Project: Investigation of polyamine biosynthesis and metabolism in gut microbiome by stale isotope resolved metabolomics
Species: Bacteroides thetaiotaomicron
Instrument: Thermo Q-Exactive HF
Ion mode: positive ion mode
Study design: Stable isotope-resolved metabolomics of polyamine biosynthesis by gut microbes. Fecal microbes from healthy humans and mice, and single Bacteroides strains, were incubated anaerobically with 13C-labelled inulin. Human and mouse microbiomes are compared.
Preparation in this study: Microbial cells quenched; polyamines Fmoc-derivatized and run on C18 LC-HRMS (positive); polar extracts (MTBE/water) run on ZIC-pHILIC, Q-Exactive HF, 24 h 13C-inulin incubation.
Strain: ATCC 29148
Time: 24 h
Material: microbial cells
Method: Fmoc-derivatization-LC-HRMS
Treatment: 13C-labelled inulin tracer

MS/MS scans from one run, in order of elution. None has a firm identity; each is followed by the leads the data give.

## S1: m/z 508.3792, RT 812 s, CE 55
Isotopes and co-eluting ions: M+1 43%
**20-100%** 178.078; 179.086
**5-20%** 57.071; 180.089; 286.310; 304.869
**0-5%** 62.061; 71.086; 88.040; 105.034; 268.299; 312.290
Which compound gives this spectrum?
Best ion formula, uncertain: C33H50NO3+. Estimated probability 0.78.
Fragment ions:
179.086 C14H11+
178.078 C14H10+•
57.071 C4H9+

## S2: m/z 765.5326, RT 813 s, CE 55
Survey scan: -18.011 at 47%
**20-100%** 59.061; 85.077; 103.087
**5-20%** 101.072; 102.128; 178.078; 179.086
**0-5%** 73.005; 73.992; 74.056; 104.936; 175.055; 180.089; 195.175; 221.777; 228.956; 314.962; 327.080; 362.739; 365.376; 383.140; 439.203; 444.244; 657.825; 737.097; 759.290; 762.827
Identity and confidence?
Small ions: 103.087 C4H11N2O+, 102.128 C6H16N+, 101.072 C4H9N2O+, 85.077 C4H9N2+.

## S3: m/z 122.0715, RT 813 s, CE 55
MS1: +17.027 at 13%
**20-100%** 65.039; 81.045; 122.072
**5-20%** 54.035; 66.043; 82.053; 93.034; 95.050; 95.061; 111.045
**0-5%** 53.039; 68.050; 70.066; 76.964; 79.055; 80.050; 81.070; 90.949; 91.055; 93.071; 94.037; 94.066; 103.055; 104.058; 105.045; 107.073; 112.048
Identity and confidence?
Best ion formula, uncertain: C6H8N3+. Estimated probability 0.66.
Fragment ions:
122.072 C6H8N3+ precursor
105.045 C6H5N2+ loss of NH3
95.061 C5H7N2+ loss of HCN
81.045 C4H5N2+ loss of C2H3N
80.050 C5H6N+ loss of CH2N2
68.050 C4H6N+ loss of C2H2N2
65.039 C5H5+ loss of CH3N3
54.035 C3H4N+ loss of C3H4N2

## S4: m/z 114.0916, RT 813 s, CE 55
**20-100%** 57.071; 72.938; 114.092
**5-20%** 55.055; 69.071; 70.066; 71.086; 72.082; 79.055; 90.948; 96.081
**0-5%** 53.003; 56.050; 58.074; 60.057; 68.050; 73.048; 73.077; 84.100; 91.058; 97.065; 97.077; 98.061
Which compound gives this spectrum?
Likely formula C6H11NO ([M+H]+, ion C6H12NO+). Estimated probability 0.76.
Fragment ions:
114.092 C6H12NO+ precursor
98.061 C5H8NO+ loss of CH4
97.065 C6H9O+ loss of NH3
96.081 C6H10N+ loss of H2O
79.055 C6H7+ loss of H2O + NH3
72.082 C4H10N+ loss of C2H2O
71.086 C5H11+ loss of HNCO
70.066 C4H8N+ loss of C2H4O
69.071 C5H9+ loss of CH3NO
68.050 C4H6N+ loss of C2H6O
57.071 C4H9+ loss of C2H3NO
56.050 C3H6N+ loss of C3H6O
55.055 C4H7+ loss of C2H5NO
53.003 C3HO+ loss of C3H11N
Structure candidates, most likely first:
Caprolactam, OC1=NCCCCC1 as [M+H]+, p=0.25
Aminocaproic acid, NCCCCCC(=O)O as [M+H-H2O]+, p=0.06
something else, p=0.69

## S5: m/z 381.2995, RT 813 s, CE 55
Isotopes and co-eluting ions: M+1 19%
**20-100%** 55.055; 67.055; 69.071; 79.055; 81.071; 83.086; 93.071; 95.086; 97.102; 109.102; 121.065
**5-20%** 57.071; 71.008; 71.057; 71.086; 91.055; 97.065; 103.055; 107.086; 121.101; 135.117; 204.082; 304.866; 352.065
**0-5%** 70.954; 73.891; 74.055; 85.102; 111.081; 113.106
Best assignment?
Best ion formula, uncertain: C23H41O4+.
Fragment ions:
135.117 C10H15+
121.101 C9H13+
121.065 C8H9O+
111.081 C7H11O+
109.102 C8H13+
107.086 C8H11+
103.055 C8H7+
97.102 C7H13+
97.065 C6H9O+
95.086 C7H11+
93.071 C7H9+
91.055 C7H7+
85.102 C6H13+
83.086 C6H11+
81.071 C6H9+
79.055 C6H7+
71.086 C5H11+
69.071 C5H9+
67.055 C5H7+
57.071 C4H9+
55.055 C4H7+

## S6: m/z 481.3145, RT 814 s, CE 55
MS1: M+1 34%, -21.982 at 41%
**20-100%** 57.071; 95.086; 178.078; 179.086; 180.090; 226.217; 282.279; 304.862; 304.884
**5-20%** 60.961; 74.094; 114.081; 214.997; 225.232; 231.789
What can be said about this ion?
Ion formula C25H46NaO7+; adduct and structure open. This ion alone may not settle the call.

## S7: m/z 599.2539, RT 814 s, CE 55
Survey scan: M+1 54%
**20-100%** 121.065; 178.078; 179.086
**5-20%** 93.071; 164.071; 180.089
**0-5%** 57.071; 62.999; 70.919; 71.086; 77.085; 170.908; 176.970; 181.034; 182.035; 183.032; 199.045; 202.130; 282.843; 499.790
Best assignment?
Best ion formula, uncertain: C38H35N2O5+. Estimated probability 0.66.
Fragment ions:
179.086 C14H11+
178.078 C14H10+•
164.071 C9H10NO2+
121.065 C8H9O+
93.071 C7H9+
Structure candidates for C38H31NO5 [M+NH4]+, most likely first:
O=C(NCCc1ccc(OC(=O)OCC2c3ccccc3-c3ccccc32)cc1)OCC1c2ccccc2-c2ccccc21 (in silico), p=0.13
something else, p=0.87

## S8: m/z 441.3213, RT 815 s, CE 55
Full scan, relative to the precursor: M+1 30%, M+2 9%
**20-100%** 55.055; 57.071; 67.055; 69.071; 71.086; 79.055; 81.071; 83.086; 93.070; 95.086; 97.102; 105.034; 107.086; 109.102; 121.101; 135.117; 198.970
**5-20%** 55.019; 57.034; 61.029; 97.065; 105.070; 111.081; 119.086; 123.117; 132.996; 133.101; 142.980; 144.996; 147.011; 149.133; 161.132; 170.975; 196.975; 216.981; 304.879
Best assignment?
Likely formula C25H44O6 ([M+H]+, ion C25H45O6+). Estimated probability 0.82.
Fragment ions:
161.132 C12H17+
149.133 C11H17+
135.117 C10H15+
133.101 C10H13+
123.117 C9H15+
121.101 C9H13+
119.086 C9H11+
111.081 C7H11O+
109.102 C8H13+
107.086 C8H11+
105.070 C8H9+
105.034 C7H5O+
97.102 C7H13+
97.065 C6H9O+
95.086 C7H11+
93.070 C7H9+
83.086 C6H11+
81.071 C6H9+
79.055 C6H7+
71.086 C5H11+
69.071 C5H9+
67.055 C5H7+
61.029 C2H5O2+
57.071 C4H9+
57.034 C3H5O+
55.055 C4H7+
55.019 C3H3O+

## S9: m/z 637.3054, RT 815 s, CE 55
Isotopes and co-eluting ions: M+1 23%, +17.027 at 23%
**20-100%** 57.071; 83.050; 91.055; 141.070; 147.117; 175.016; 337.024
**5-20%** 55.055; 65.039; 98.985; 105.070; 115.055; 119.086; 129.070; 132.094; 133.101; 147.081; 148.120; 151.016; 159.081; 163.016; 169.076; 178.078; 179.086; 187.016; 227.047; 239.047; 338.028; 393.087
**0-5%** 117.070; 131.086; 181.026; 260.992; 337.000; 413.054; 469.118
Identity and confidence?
Best ion formula, uncertain: C33H51O8P2+. Estimated probability 0.66.
Fragment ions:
393.087 C15H23O8P2+
239.047 C11H12O4P+
227.047 C10H12O4P+
187.016 C7H8O4P+
179.086 C14H11+
175.016 C6H8O4P+
163.016 C5H8O4P+
159.081 C11H11O+
151.016 C4H8O4P+
147.117 C11H15+
147.081 C10H11O+
141.070 C11H9+
133.101 C10H13+
129.070 C10H9+
119.086 C9H11+
115.055 C9H7+
105.070 C8H9+
98.985 H4O4P+
91.055 C7H7+
83.050 C5H7O+
65.039 C5H5+
57.071 C4H9+
55.055 C4H7+
Structure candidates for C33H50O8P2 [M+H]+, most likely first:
CC(C)(C)c1ccc(OP2(=O)OCC3(CO2)COP(=O)(Oc2ccc(C(C)(C)C)cc2C(C)(C)C)OC3)c(C(C)(C)C)c1, p=0.49
something else, p=0.51

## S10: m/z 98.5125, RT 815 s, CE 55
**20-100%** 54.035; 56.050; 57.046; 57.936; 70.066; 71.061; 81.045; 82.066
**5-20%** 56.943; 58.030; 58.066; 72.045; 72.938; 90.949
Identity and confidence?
Unassigned. The spectrum may be mixed.

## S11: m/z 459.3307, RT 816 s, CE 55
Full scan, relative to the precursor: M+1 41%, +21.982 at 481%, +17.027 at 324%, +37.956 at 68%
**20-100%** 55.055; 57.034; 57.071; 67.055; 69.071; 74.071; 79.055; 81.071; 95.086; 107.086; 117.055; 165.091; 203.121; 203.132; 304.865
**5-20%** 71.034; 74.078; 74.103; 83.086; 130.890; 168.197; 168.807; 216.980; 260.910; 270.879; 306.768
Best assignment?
Small ions: 117.055 C5H9O3+, 107.086 C8H11+, 95.086 C7H11+, 83.086 C6H11+, 81.071 C6H9+, 79.055 C6H7+.

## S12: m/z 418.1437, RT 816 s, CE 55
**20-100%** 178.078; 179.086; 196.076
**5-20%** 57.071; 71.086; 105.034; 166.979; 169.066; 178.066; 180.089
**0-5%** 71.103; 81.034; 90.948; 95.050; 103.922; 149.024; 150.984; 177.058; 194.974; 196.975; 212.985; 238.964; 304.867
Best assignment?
Likely formula C28H19NO3 ([M+H]+, ion C28H20NO3+). Estimated probability 0.82. The spectrum may be mixed.
Fragment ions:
196.076 C13H10NO+
179.086 C14H11+
178.078 C14H10+•
178.066 C13H8N+
169.066 C12H9O+
105.034 C7H5O+

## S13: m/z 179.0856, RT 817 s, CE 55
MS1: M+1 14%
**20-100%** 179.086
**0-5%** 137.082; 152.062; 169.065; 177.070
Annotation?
Ion formula C14H11+; adduct and structure open. May be an in-source fragment.

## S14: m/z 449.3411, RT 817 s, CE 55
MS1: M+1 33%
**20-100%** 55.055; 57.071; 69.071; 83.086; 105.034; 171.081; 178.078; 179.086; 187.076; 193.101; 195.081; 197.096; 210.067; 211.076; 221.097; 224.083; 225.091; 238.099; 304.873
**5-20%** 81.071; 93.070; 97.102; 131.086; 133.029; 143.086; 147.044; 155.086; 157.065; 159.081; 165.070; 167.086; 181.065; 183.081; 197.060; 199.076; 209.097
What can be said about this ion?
Likely formula C31H44O2 ([M+H]+, ion C31H45O2+). Likely class: Prenol lipids. Estimated probability 0.81.
Fragment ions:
225.091 C15H13O2+
224.083 C15H12O2+•
221.097 C16H13O+
211.076 C14H11O2+
210.067 C14H10O2+•
209.097 C15H13O+
199.076 C13H11O2+
197.096 C14H13O+
197.060 C13H9O2+
195.081 C14H11O+
193.101 C15H13+
187.076 C12H11O2+
183.081 C13H11O+
181.065 C13H9O+
179.086 C14H11+
178.078 C14H10+•
171.081 C12H11O+
167.086 C13H11+
165.070 C13H9+
159.081 C11H11O+
157.065 C11H9O+
155.086 C12H11+
147.044 C9H7O2+
143.086 C11H11+
133.029 C8H5O2+
131.086 C10H11+
105.034 C7H5O+
97.102 C7H13+
93.070 C7H9+
83.086 C6H11+
81.071 C6H9+
69.071 C5H9+
57.071 C4H9+
55.055 C4H7+
Structure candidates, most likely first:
CC(=CCC1=C(C)C(=O)c2ccccc2C1=O)CCC=C(C)CCCC(C)CCCC(C)C as [M+H]+, p=0.19
Phytonadione epoxide, (E,2S,3R)-, CC(=CCC12OC1(C)C(=O)c1ccccc1C2=O)CCCC(C)CCCC(C)CCCC(C)C as [M+H-H2O]+, p=0.06
C#CC(C)(CCCC(C)CCCC(C)CCCC(C)C)C1=C(C)C(=O)c2ccccc2C1=O as [M+H]+, p=0.04
something else, p=0.71

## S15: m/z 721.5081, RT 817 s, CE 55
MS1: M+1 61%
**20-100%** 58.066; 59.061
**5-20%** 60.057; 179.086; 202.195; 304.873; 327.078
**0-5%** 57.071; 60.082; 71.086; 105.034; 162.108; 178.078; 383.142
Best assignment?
Best ion formula, uncertain: C44H70N2O4P+. This ion alone may not settle the call. Estimated probability 0.60.
Fragment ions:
179.086 C14H11+
59.061 C2H7N2+
58.066 C3H8N+
57.071 C4H9+

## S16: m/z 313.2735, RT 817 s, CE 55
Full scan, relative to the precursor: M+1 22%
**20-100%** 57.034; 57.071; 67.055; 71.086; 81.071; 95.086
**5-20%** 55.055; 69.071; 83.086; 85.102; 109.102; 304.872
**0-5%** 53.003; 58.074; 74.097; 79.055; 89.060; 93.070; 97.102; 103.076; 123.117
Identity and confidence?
A weak lead: MG 16:0, C19H38O4, [M+H-H2O]+. Estimated probability 0.67.
Fragment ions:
109.102 C8H13+
97.102 C7H13+
95.086 C7H11+
85.102 C6H13+
83.086 C6H11+
81.071 C6H9+
71.086 C5H11+
69.071 C5H9+
67.055 C5H7+
57.071 C4H9+
57.034 C3H5O+
55.055 C4H7+
